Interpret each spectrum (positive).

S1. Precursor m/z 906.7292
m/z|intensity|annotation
184.0510|100|C12H8O2+•
184.9406|3|
592.4286|10|
701.9031|3|
723.8627|6|
823.8371|3|
824.7309|11|
838.7460|24|
846.6284|5|
847.6476|14|
848.7170|4|
888.7220|4|C54H99NO6P+ (loss of H2O)
ID: Best ion formula, uncertain: C54H101NO7P+. This scan alone may not settle the call. It comes off at 24.6 min.

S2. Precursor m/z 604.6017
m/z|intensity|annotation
236.2204|2|
252.2548|3|
264.2442|93|
282.2512|7|
340.3446|5|
574.5907|17|C39H76NO+ (loss of CH2O)
586.5668|100|C40H74O2+•
587.2272|2|
ID: Probably Cer 40:1;O2, C40H79NO3, as [M+H-H2O]+. This scan alone may not settle the call. It comes off at 24.5 min.

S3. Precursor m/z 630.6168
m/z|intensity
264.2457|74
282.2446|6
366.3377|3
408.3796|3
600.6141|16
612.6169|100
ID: Best ion formula, uncertain: C42H80NO2+. This scan alone may not settle the call. Some main peaks are unassigned, so the spectrum may be mixed. It comes off at 24.4 min.

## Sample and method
Organism or sample type: Homo sapiens
Acquired on: LTQ Velos ETD
Study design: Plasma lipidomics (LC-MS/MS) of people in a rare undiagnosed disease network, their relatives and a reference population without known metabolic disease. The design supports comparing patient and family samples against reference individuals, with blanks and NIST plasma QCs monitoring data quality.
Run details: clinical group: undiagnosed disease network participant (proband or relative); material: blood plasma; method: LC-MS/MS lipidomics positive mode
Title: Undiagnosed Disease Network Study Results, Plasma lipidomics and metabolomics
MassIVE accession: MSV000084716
